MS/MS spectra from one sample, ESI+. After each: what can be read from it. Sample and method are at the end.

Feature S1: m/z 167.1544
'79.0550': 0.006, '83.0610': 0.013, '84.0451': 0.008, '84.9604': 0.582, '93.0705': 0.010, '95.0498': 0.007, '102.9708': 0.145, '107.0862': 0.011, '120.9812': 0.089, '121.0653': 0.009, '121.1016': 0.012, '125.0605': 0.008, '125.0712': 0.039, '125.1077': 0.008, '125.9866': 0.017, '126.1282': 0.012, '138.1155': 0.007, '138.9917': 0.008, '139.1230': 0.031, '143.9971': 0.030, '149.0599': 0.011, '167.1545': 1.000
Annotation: Likely inorganic or metal-containing ion. This scan alone may not settle the call. It comes off at 0.5 min.

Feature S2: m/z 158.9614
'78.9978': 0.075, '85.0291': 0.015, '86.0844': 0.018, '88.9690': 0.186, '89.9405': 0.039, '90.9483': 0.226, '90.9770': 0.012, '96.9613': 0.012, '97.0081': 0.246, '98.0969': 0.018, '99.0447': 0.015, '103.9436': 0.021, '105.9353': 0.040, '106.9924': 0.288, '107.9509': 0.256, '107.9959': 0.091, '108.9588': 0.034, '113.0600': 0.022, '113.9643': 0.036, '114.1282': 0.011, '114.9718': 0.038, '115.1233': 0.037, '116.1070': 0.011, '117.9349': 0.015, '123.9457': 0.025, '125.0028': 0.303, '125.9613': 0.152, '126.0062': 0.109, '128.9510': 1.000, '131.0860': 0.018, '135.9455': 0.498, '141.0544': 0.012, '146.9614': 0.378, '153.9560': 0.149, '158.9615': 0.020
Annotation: Likely iron adduct ion: FeC3H5NO3+. It comes off at 0.5 min.

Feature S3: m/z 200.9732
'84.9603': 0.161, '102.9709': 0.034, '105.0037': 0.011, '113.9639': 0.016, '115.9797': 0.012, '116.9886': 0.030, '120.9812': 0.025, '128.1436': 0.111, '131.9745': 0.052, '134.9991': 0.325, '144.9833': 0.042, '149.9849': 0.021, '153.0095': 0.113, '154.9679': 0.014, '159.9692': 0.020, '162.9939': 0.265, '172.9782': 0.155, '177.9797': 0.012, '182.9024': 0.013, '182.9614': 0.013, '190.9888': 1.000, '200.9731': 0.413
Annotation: Likely calcium adduct ion: CaC8H3NO3+. It comes off at 0.5 min.

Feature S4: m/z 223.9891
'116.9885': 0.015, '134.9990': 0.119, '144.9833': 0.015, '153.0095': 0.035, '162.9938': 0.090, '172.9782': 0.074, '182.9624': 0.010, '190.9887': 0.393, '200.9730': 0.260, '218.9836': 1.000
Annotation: Likely metal adduct ion. It comes off at 0.5 min.

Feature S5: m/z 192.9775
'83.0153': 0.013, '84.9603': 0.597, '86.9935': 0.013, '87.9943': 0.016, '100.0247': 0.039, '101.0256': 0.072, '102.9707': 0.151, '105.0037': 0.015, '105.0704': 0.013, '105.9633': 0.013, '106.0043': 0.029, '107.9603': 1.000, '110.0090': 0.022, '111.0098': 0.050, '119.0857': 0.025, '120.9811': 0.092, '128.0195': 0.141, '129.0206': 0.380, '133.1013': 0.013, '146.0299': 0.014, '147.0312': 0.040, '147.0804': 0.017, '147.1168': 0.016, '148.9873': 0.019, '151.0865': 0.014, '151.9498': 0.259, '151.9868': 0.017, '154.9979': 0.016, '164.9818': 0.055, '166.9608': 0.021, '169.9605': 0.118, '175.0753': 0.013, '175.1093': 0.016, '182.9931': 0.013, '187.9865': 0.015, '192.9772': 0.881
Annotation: Likely calcium adduct ion: CaC3H4N3O3Na+. It comes off at 0.5 min.

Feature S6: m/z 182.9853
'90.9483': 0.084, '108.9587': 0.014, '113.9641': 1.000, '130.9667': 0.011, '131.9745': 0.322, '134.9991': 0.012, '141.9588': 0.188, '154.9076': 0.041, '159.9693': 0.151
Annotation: Likely inorganic or metal-containing ion. It comes off at 0.5 min.

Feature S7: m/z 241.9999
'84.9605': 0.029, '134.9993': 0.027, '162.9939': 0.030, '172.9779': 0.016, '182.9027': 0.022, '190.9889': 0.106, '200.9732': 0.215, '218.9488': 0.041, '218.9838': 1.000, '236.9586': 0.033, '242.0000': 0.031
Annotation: Likely inorganic or metal-containing ion. It comes off at 0.6 min.

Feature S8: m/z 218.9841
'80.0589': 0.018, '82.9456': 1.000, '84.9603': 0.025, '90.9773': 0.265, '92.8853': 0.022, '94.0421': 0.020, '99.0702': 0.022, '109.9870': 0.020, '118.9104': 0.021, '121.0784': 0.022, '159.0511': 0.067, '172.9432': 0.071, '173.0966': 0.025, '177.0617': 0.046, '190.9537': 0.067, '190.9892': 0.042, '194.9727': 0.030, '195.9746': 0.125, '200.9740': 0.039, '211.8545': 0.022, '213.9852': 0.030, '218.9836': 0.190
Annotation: Likely inorganic or metal-containing ion. It comes off at 0.6 min.

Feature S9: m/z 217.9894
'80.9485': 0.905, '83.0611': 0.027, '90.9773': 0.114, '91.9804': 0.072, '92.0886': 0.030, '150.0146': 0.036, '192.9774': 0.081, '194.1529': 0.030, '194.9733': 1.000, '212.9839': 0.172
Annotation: Likely inorganic or metal-containing ion. It comes off at 0.6 min.

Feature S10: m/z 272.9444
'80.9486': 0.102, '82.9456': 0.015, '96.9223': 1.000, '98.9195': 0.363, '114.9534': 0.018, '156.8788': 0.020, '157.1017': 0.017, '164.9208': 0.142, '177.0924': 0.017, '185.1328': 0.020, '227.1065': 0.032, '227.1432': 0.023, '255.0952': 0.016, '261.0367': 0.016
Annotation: Likely inorganic or metal-containing ion. It comes off at 0.6 min.

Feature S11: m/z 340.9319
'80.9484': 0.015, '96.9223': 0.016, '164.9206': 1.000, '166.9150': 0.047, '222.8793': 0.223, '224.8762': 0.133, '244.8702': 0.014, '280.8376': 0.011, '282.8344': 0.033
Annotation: Likely inorganic or metal-containing ion. It comes off at 0.6 min.

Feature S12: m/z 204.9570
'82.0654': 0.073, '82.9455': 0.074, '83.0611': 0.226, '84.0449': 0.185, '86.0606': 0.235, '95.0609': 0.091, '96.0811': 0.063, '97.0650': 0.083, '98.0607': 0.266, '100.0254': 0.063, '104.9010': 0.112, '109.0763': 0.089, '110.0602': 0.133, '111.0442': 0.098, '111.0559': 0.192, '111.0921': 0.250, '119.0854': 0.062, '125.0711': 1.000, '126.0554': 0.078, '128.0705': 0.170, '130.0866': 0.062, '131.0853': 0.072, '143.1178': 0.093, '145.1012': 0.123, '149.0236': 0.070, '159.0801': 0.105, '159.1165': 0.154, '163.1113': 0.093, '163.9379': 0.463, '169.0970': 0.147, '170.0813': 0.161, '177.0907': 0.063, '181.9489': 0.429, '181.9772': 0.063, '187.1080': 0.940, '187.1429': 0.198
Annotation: Likely inorganic or metal-containing ion. This scan alone may not settle the call. It comes off at 0.6 min.

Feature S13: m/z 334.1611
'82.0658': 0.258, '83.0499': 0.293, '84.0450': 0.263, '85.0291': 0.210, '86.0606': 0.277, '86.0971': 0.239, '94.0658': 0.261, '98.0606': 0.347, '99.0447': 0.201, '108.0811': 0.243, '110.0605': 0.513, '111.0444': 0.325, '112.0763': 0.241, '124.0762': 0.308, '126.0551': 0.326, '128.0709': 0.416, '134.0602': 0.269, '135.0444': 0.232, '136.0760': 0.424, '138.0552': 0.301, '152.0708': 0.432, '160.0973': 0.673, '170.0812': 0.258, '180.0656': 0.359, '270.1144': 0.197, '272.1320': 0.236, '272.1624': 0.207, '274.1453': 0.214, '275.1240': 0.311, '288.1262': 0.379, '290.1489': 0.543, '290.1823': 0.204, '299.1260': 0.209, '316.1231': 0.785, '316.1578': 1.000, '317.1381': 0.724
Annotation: Losses from the precursor: H2O + NH3 to 299.1260. Small ions: 160.0973 C7H14NO3+, 152.0708 C8H10NO2+, 138.0552 C7H8NO2+, 136.0760 C8H10NO+, 128.0709 C6H10NO2+, 126.0551 C6H8NO2+, 124.0762 C7H10NO+, 112.0763 C6H10NO+, 111.0444 C6H7O2+, 110.0605 C6H8NO+, 108.0811 C7H10N+, 99.0447 C5H7O2+, 98.0606 C5H8NO+, 94.0658 C6H8N+, 86.0971 C5H12N+, 86.0606 C4H8NO+, 85.0291 C4H5O2+, 84.0450 C4H6NO+, 83.0499 C5H7O+, 82.0658 C5H8N+. It comes off at 0.6 min.

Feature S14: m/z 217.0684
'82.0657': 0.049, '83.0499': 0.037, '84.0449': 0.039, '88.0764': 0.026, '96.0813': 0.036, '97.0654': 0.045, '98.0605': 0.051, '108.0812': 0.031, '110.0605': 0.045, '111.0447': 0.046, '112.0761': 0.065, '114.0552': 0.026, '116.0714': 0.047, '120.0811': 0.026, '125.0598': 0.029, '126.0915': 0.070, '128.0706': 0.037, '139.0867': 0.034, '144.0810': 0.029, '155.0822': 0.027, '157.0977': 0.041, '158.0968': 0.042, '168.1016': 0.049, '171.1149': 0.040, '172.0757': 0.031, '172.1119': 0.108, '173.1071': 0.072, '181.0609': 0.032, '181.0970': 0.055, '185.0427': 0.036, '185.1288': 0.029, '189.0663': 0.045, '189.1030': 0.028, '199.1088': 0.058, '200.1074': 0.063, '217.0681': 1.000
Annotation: Losses from the precursor: CH4O to 185.0427. Small ions: 144.0810 C10H10N+, 114.0552 C5H8NO2+, 112.0761 C6H10NO+, 110.0605 C6H8NO+, 98.0605 C5H8NO+, 96.0813 C6H10N+, 84.0449 C4H6NO+, 82.0657 C5H8N+. It comes off at 0.6 min.

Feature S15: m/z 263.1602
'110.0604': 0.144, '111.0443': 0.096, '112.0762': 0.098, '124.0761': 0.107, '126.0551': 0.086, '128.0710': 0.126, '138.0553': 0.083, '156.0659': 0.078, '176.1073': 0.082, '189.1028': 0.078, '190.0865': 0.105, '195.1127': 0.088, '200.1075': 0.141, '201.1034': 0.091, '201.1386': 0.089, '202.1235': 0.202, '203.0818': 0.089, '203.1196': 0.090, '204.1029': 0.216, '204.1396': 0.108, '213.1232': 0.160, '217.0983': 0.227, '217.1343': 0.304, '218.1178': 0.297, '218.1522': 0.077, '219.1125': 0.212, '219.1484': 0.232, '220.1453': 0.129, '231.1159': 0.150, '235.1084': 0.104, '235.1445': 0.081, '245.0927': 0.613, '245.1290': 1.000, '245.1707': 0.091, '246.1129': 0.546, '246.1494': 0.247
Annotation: Best ion formula, uncertain: C11H23N2O5+. Another ion of the same compound would help confirm this. It comes off at 0.6 min.

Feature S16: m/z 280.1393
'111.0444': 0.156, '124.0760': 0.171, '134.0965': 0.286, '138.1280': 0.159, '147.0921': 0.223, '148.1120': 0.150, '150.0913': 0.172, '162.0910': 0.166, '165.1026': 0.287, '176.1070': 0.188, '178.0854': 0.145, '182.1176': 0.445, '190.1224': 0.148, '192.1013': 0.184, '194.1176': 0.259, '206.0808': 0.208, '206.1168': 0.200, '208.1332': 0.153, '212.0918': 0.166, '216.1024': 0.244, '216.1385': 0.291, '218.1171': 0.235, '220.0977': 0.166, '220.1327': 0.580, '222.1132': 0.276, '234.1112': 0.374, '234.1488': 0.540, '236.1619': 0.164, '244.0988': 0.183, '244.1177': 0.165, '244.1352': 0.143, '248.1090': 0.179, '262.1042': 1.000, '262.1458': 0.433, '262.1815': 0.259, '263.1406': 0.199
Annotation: The ion is C11H22NO7+. This scan alone may not settle the call. It comes off at 0.6 min.

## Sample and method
Source given for the study: environmental samples
Acquired on: Q Exactive
Preparation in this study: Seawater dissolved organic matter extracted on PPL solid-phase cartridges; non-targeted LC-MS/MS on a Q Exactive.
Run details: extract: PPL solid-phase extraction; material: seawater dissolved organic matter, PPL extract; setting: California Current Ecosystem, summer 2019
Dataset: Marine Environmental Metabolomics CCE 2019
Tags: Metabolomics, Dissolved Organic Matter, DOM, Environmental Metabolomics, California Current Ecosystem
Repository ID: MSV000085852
